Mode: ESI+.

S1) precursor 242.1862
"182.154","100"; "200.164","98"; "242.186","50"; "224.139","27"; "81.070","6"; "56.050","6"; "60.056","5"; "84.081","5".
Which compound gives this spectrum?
Composition C12H24N3O2+; not identified further. Class: Carboxylic acids and derivatives. A better scan would help confirm this. Estimated probability 0.93. RT = 154 s.
Possible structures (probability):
- 8% isoleucyl-lysine, CCC(C)C(N)C(=O)NC(CCCCN)C(=O)O as [M+H-H2O]+
- 6% 3-(4-aminobutyl)-6-(2-methylpropyl)piperazine-2,5-dione, CC(C)CC1NC(=O)C(CCCCN)NC1=O as [M+H]+
- 86% something else
Fragment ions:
- 242.186 C12H24N3O2+ (precursor)
- 200.164 C11H22NO2+ (CH2N2 lost)
- 182.154 C11H20NO+ (CH4N2O lost)
- 84.081 C5H10N+
- 81.070 C6H9+
- 56.050 C3H6N+

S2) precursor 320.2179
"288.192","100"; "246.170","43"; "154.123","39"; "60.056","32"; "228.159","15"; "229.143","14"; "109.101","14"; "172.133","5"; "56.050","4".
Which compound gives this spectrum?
Ion formula probably C14H30N3O5+. Estimated probability 0.75. RT = 163 s.
Fragment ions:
- 288.192 C13H26N3O4+ (CH4O lost)
- 246.170 C12H24NO4+ (C2H6N2O lost)
- 229.143 C12H21O4+ (C2H9N3O lost)
- 228.159 C12H22NO3+ (C2H8N2O2 lost)
- 172.133 C9H18NO2+
- 154.123 C9H16NO+
- 109.101 C8H13+
- 56.050 C3H6N+

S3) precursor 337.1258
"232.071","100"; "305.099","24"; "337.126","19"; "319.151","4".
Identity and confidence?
Likely formula C15H22O7 ([M+Na]+, ion C15H22NaO7+). Estimated probability 0.87. RT = 173 s.
Possible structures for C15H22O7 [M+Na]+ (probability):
- 18% COc1cc(C=CCO)cc(OC)c1OC(CO)C(O)CO (in silico)
- 82% something else
Fragment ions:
- 337.126 C15H22NaO7+ (precursor)
- 305.099 C14H18NaO6+ (CH4O lost)
- 232.071 C11H13NaO4+•

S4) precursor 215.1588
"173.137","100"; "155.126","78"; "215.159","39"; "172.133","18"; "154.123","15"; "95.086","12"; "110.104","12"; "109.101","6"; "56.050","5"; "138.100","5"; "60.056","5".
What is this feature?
Composition C10H20N3O2+; not identified further. What was isolated is the M+1 isotope of that ion. RT = 166 s

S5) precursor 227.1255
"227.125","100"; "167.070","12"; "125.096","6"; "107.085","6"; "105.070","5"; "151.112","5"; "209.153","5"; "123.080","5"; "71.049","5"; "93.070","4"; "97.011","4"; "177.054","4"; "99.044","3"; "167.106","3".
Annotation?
Fragments with one fitting formula: 71.049 C4H7O+. RT = 168 s

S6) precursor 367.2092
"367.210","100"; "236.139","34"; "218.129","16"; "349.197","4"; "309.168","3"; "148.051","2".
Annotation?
Tentatively delta14-9-PhytoF, CCC(O)C=CC(O)C1CC(O)C(CCCCCCCC(=O)O)O1 or a related isomer (C18H32O6, [M+Na]+). A better scan would help confirm this. Estimated probability 0.54. RT = 176 s.
Possible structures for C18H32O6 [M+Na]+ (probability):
- 13% delta14-9-PhytoF, CCC(O)C=CC(O)C1CC(O)C(CCCCCCCC(=O)O)O1
- 6% delta10-13-PhytoF, CCC1OC(C(O)C=CC(O)CCCCCCCC(=O)O)CC1O
- 6% delta14-10-PhytoF, CCC(O)C=CC1OC(C(O)CCCCCCCC(=O)O)CC1O
- 5% FA 18:2+4O, CCC(O)C1CC(O)C(C=CC(O)CCCCCCCC(=O)O)O1
- 4% CCC(O)C1CC(O)C(CC=CCC(O)CCCCCC(=O)O)O1
- 66% something else
Fragment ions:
- 367.210 C18H32NaO6+ (precursor)
- 309.168 C15H26NaO5+ (C3H6O lost)

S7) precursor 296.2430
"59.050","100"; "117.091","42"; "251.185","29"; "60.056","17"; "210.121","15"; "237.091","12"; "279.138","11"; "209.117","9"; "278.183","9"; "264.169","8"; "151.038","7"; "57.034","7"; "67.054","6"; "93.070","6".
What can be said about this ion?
Ion formula probably C14H34NO5+. Estimated probability 0.71. RT = 177 s.
Possible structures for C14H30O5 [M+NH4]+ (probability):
- 27% CCOCC(C)OCC(C)OCC(C)OCC(C)O
- 8% 2-[2-[2-(2-ethoxypropoxy)propoxy]propoxy]propan-1-ol, CCOC(C)COC(C)COC(C)COC(C)CO
- 3% CCOCCCOCCCOCCCOCCCO (in silico)
- 62% something else
Fragment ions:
- 251.185 C12H27O5+ (C2H7N lost)
- 117.091 C6H13O2+
- 93.070 C7H9+
- 67.054 C5H7+
- 59.050 C3H7O+
- 57.034 C3H5O+

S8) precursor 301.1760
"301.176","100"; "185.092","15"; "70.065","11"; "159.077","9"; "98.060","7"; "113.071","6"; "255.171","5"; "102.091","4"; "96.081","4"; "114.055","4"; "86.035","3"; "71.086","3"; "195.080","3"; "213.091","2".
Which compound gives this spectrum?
Ion formula probably C14H25N2O5+. The call may need more than this one scan. Estimated probability 0.61. RT = 165 s.
Fragment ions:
- 301.176 C14H25N2O5+ (precursor)
- 255.171 C13H23N2O3+ (CH2O2 lost)
- 185.092 C8H13N2O3+
- 159.077 C6H11N2O3+
- 114.055 C5H8NO2+
- 113.071 C5H9N2O+
- 102.091 C5H12NO+
- 98.060 C5H8NO+
- 96.081 C6H10N+
- 71.086 C5H11+
- 70.065 C4H8N+

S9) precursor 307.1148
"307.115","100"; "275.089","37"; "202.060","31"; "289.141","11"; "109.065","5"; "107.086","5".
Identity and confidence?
Likely formula C14H20O6 ([M+Na]+, ion C14H20NaO6+). Estimated probability 0.82. RT = 153 s.
Fragment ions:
- 307.115 C14H20NaO6+ (precursor)
- 275.089 C13H16NaO5+ (CH4O lost)
- 202.060 C10H11NaO3+•
- 109.065 C7H9O+
- 107.086 C8H11+

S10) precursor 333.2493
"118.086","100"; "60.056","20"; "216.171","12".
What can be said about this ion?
Ion formula probably C15H33N4O4+. Another ion of the same compound would help confirm this. Estimated probability 0.68. RT = 153 s.
Fragment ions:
- 216.171 C10H22N3O2+
- 118.086 C5H12NO2+

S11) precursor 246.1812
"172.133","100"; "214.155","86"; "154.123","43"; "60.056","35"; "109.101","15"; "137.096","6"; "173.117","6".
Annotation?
Likely formula C11H23N3O3 ([M+H]+, ion C11H24N3O3+). Estimated probability 0.86. RT = 164 s.
Fragment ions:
- 214.155 C10H20N3O2+ (CH4O lost)
- 173.117 C9H17O3+ (C2H7N3 lost)
- 172.133 C9H18NO2+ (C2H6N2O lost)
- 154.123 C9H16NO+ (C2H8N2O2 lost)
- 137.096 C9H13O+
- 109.101 C8H13+

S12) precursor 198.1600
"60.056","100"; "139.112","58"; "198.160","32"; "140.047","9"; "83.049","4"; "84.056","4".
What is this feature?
Likely formula C10H19N3O ([M+H]+, ion C10H20N3O+). Estimated probability 0.75. RT = 182 s.
Fragment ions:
- 198.160 C10H20N3O+ (precursor)
- 139.112 C9H15O+ (CH5N3 lost)
- 84.056 C3H6N3+
- 83.049 C5H7O+

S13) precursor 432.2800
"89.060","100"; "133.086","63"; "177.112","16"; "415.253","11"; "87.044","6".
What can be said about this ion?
Likely Nonaethylene glycol, OCCOCCOCCOCCOCCOCCOCCOCCOCCO (C18H38O10, [M+NH4]+). Class: Organooxygen compounds. Estimated probability 0.88. RT = 159 s.
Possible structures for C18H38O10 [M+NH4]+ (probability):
- 88% Nonaethylene glycol, OCCOCCOCCOCCOCCOCCOCCOCCOCCO
- 12% something else
Fragment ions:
- 415.253 C18H39O10+ (NH3 lost)
- 177.112 C8H17O4+ (*CCOCCOCCOCCO)
- 133.086 C6H13O3+ (*CCOCCOCCO)
- 89.060 C4H9O2+ (*CCOCCO)
- 87.044 C4H7O2+

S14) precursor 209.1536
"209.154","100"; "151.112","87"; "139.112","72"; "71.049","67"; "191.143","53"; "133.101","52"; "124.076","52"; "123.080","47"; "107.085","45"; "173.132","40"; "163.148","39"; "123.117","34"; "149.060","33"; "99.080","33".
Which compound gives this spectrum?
Likely formula C13H20O2 ([M+H]+, ion C13H21O2+). Estimated probability 0.75. RT = 160 s.
Possible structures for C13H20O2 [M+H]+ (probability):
- 7% CC(=O)C=CC12OC1(C)CCCC2(C)C
- 4% 2,4,4-Trimethyl-3-(3-oxobutyl)cyclohex-2-enone, CC(=O)CCC1=C(C)C(=O)CCC1(C)C
- 89% something else
Fragment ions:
- 209.154 C13H21O2+ (precursor)
- 191.143 C13H19O+ (H2O lost)
- 173.132 C13H17+ (2 H2O lost)
- 163.148 C12H19+ (CH2O2 lost)
- 151.112 C10H15O+ (C3H6O lost)
- 139.112 C9H15O+ (C4H6O lost)
- 133.101 C10H13+ (C3H8O2 lost)
- 123.117 C9H15+ (C4H6O2 lost)
- 123.080 C8H11O+ (C5H10O lost)
- 107.085 C8H11+
- 99.080 C6H11O+
- 71.049 C4H7O+

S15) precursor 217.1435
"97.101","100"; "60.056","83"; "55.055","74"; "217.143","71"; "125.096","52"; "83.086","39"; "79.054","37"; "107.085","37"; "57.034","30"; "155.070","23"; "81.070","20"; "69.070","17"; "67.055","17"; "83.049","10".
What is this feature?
Tentatively the lipid MG 8:0;O (C11H22O5, [M+H-H2O]+). Estimated probability 0.92. RT = 165 s.
Fragment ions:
- 217.143 C11H21O4+ (precursor)
- 155.070 C8H11O3+ (C3H10O lost)
- 125.096 C8H13O+ (C3H8O3 lost)
- 107.085 C8H11+
- 97.101 C7H13+
- 83.086 C6H11+
- 83.049 C5H7O+
- 81.070 C6H9+
- 79.054 C6H7+
- 69.070 C5H9+
- 67.055 C5H7+
- 57.034 C3H5O+
- 55.055 C4H7+

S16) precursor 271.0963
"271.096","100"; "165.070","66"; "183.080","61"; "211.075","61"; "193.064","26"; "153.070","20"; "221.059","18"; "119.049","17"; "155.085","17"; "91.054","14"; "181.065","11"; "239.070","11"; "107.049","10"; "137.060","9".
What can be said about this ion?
Tentatively COc1cc(C=Cc2ccc(O)c(C=O)c2)ccc1O or a related isomer (C16H14O4, [M+H]+). Class: Stilbenes. Estimated probability 0.50. RT = 158 s.
Possible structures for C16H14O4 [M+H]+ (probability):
- 12% COc1cc(C=Cc2ccc(O)c(C=O)c2)ccc1O
- 5% COc1cc(C=Cc2ccc(O)cc2)cc(C=O)c1O (in silico)
- 83% something else
Fragment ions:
- 271.096 C16H15O4+ (precursor)
- 239.070 C15H11O3+ (CH4O lost)
- 221.059 C15H9O2+ (CH6O2 lost)
- 211.075 C14H11O2+ (C2H4O2 lost)
- 183.080 C13H11O+ (C3H4O3 lost)
- 181.065 C13H9O+ (C3H6O3 lost)
- 165.070 C13H9+
- 155.085 C12H11+
- 153.070 C12H9+
- 137.060 C8H9O2+
- 119.049 C8H7O+
- 107.049 C7H7O+
- 91.054 C7H7+

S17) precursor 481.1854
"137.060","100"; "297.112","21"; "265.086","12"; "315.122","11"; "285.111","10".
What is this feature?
Ion formula probably C27H29O8+. Estimated probability 0.86. RT = 162 s.
Fragment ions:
- 315.122 C18H19O5+
- 297.112 C18H17O4+
- 285.111 C17H17O4+
- 265.086 C17H13O3+
- 137.060 C8H9O2+

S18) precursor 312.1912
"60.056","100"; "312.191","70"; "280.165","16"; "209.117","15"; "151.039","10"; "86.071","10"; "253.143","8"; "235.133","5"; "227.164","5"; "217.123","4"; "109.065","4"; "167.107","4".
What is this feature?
Ion formula probably C15H26N3O4+. A better scan would help confirm this. Estimated probability 0.68. RT = 153 s.
Possible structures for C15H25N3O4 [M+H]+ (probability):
- 18% CCCCCC1OC(O)CC1n1cnc(CC(N)C(=O)O)c1
- 82% something else
Fragment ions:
- 312.191 C15H26N3O4+ (precursor)
- 280.165 C14H22N3O3+ (CH4O lost)
- 253.143 C14H21O4+ (CH5N3 lost)
- 235.133 C14H19O3+ (CH7N3O lost)
- 227.164 C13H23O3+ (C2H3N3O lost)
- 217.123 C14H17O2+ (CH9N3O2 lost)
- 209.117 C12H17O3+
- 167.107 C10H15O2+
- 151.039 C8H7O3+
- 109.065 C7H9O+
- 86.071 C3H8N3+

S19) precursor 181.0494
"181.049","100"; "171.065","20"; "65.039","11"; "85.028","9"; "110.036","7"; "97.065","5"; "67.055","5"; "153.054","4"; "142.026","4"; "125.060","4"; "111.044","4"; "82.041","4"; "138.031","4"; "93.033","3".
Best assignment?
Composition C9H9O4+; not identified further. Estimated probability 1.00. RT = 179 s.
Fragment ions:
- 181.049 C9H9O4+ (precursor)
- 153.054 C8H9O3+ (CO lost)
- 142.026 C6H6O4+•
- 138.031 C7H6O3+•
- 125.060 C7H9O2+ (C2O2 lost)
- 111.044 C6H7O2+ (C3H2O2 lost)
- 110.036 C6H6O2+•
- 97.065 C6H9O+ (C3O3 lost)
- 93.033 C6H5O+ (C3H4O3 lost)
- 85.028 C4H5O2+ (C5H4O2 lost)
- 67.055 C5H7+
- 65.039 C5H5+

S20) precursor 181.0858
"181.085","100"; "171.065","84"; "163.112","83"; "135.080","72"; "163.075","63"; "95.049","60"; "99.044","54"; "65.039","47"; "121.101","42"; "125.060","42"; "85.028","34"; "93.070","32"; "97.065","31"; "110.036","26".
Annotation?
Composition C10H13O3+; not identified further. Estimated probability 0.99. RT = 157 s.
Fragment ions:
- 181.085 C10H13O3+ (precursor)
- 163.075 C10H11O2+ (H2O lost)
- 135.080 C9H11O+ (CH2O2 lost)
- 125.060 C7H9O2+ (C3H4O lost)
- 110.036 C6H6O2+•
- 99.044 C5H7O2+ (C5H6O lost)
- 97.065 C6H9O+ (C4H4O2 lost)
- 95.049 C6H7O+ (C4H6O2 lost)
- 93.070 C7H9+ (C3H4O3 lost)
- 85.028 C4H5O2+ (C6H8O lost)
- 65.039 C5H5+

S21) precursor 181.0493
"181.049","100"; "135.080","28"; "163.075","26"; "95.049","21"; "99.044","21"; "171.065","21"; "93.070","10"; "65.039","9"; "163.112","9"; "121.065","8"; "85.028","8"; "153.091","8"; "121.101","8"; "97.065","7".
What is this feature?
Composition C9H9O4+; not identified further. Estimated probability 1.00. RT = 156 s.
Fragment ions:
- 181.049 C9H9O4+ (precursor)
- 99.044 C5H7O2+ (C4H2O2 lost)
- 97.065 C6H9O+ (C3O3 lost)
- 95.049 C6H7O+ (C3H2O3 lost)
- 93.070 C7H9+ (C2O4 lost)
- 85.028 C4H5O2+ (C5H4O2 lost)
- 65.039 C5H5+

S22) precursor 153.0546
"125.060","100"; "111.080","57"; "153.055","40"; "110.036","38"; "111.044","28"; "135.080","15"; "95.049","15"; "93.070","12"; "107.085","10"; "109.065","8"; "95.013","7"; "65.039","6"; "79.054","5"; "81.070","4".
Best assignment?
Likely formula C8H8O3 ([M+H]+, ion C8H9O3+). Estimated probability 0.79. RT = 164 s.
Possible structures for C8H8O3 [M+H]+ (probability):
- 18% Vanillin, COc1cc(C=O)ccc1O
- 8% 2-Hydroxy-5-methoxybenzaldehyde, COc1ccc(O)c(C=O)c1
- 5% Ortho-Vanillin, COc1cccc(C=O)c1O
- 4% 2-hydroxy-4-methoxybenzaldehyde, COc1ccc(C=O)c(O)c1
- 65% something else
Fragment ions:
- 153.055 C8H9O3+ (precursor)
- 125.060 C7H9O2+ (CO lost)
- 111.044 C6H7O2+ (C2H2O lost)
- 110.036 C6H6O2+•
- 109.065 C7H9O+ (CO2 lost)
- 95.049 C6H7O+ (C2H2O2 lost)
- 95.013 C5H3O2+ (C3H6O lost)
- 81.070 C6H9+ (C2O3 lost)
- 79.054 C6H7+ (C2H2O3 lost)
- 65.039 C5H5+ (C3H4O3 lost)

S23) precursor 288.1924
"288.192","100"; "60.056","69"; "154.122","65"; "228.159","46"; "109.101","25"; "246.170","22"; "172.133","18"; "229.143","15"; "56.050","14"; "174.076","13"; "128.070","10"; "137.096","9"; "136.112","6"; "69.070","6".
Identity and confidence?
Ion formula probably C13H26N3O4+. Estimated probability 0.70. RT = 155 s.
Fragment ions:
- 288.192 C13H26N3O4+ (precursor)
- 246.170 C12H24NO4+ (CH2N2 lost)
- 229.143 C12H21O4+ (CH5N3 lost)
- 228.159 C12H22NO3+ (CH4N2O lost)
- 174.076 C7H12NO4+
- 172.133 C9H18NO2+
- 154.122 C9H16NO+
- 137.096 C9H13O+
- 136.112 C9H14N+
- 128.070 C6H10NO2+
- 109.101 C8H13+
- 69.070 C5H9+
- 56.050 C3H6N+

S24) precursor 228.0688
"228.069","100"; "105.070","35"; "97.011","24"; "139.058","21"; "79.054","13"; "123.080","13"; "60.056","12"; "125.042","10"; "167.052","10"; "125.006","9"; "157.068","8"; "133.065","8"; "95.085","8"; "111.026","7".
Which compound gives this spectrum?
Ion formula probably C10H14NO3S+. Estimated probability 0.76. RT = 167 s.
Fragment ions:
- 228.069 C10H14NO3S+ (precursor)
- 167.052 C9H11OS+ (CH3NO2 lost)
- 157.068 C8H13OS+ (C2HNO2 lost)
- 139.058 C8H11S+ (C2H3NO3 lost)
- 133.065 C9H9O+ (CH5NO2S lost)
- 125.042 C7H9S+
- 125.006 C6H5OS+
- 123.080 C8H11O+
- 111.026 C6H7S+
- 105.070 C8H9+
- 97.011 C5H5S+
- 95.085 C7H11+
- 79.054 C6H7+

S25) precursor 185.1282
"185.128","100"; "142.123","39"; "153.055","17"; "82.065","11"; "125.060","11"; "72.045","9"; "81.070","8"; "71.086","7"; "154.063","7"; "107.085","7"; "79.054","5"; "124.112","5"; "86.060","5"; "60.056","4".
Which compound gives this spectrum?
Likely formula C9H16N2O2 ([M+H]+, ion C9H17N2O2+). Estimated probability 0.74. RT = 157 s.
Fragment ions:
- 185.128 C9H17N2O2+ (precursor)
- 142.123 C8H16NO+ (HNCO lost)
- 125.060 C7H9O2+ (C2H8N2 lost)
- 124.112 C8H14N+ (CH3NO2 lost)
- 107.085 C8H11+ (CH6N2O2 lost)
- 86.060 C4H8NO+ (C5H9NO lost)
- 82.065 C5H8N+
- 81.070 C6H9+
- 79.054 C6H7+
- 72.045 C3H6NO+
- 71.086 C5H11+

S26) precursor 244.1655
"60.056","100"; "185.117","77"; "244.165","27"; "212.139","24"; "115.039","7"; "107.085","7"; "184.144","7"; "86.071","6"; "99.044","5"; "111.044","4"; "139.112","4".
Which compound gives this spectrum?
Likely formula C11H21N3O3 ([M+H]+, ion C11H22N3O3+). Estimated probability 0.78. RT = 179 s.
Fragment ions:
- 244.165 C11H22N3O3+ (precursor)
- 212.139 C10H18N3O2+ (CH4O lost)
- 185.117 C10H17O3+ (CH5N3 lost)
- 184.144 C9H18N3O+ (C2H4O2 lost)
- 139.112 C9H15O+
- 115.039 C5H7O3+
- 111.044 C6H7O2+
- 107.085 C8H11+
- 99.044 C5H7O2+
- 86.071 C3H8N3+

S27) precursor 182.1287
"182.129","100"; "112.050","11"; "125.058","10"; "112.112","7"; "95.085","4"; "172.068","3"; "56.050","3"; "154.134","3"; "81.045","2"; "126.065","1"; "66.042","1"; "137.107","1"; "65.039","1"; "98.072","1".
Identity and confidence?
Likely formula C9H15N3O ([M+H]+, ion C9H16N3O+). Estimated probability 0.84. RT = 185 s.
Possible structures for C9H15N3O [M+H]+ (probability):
- 12% CCCCCC=C1N=C(N)NC1=O (in silico)
- 88% something else
Fragment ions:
- 182.129 C9H16N3O+ (precursor)
- 154.134 C8H16N3+ (CO lost)
- 137.107 C8H13N2+ (CH3NO lost)
- 126.065 C5H8N3O+ (C4H8 lost)
- 125.058 C5H7N3O+•
- 112.112 C7H14N+ (C2H2N2O lost)
- 112.050 C4H6N3O+ (C5H10 lost)
- 95.085 C7H11+ (C2H5N3O lost)
- 81.045 C4H5N2+
- 65.039 C5H5+
- 56.050 C3H6N+

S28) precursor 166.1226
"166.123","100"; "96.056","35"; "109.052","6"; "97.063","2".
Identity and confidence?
Composition C10H16NO+; not identified further. RT = 159 s

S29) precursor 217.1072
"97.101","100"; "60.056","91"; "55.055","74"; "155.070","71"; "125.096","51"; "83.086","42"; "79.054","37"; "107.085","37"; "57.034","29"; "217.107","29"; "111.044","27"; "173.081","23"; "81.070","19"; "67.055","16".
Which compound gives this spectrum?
Ion formula probably C10H17O5+. Estimated probability 0.76. RT = 167 s.
Possible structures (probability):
- 9% Lactone G (AA-DEG), O=C1CCCCC(=O)OCCOCCO1 as [M+H]+
- 4% bis(2-hydroxyethyl) hexanedioate, O=C(CCCCC(=O)OCCO)OCCO as [M+H-H2O]+
- 87% something else
Fragment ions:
- 217.107 C10H17O5+ (precursor)
- 173.081 C8H13O4+ (C2H4O lost)
- 155.070 C8H11O3+ (C2H6O2 lost)
- 125.096 C8H13O+ (C2H4O4 lost)
- 111.044 C6H7O2+
- 107.085 C8H11+
- 97.101 C7H13+
- 83.086 C6H11+
- 81.070 C6H9+
- 79.054 C6H7+
- 67.055 C5H7+
- 57.034 C3H5O+
- 55.055 C4H7+

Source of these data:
Source given for the study: environmental samples
Acquired on: Q Exactive
Preparation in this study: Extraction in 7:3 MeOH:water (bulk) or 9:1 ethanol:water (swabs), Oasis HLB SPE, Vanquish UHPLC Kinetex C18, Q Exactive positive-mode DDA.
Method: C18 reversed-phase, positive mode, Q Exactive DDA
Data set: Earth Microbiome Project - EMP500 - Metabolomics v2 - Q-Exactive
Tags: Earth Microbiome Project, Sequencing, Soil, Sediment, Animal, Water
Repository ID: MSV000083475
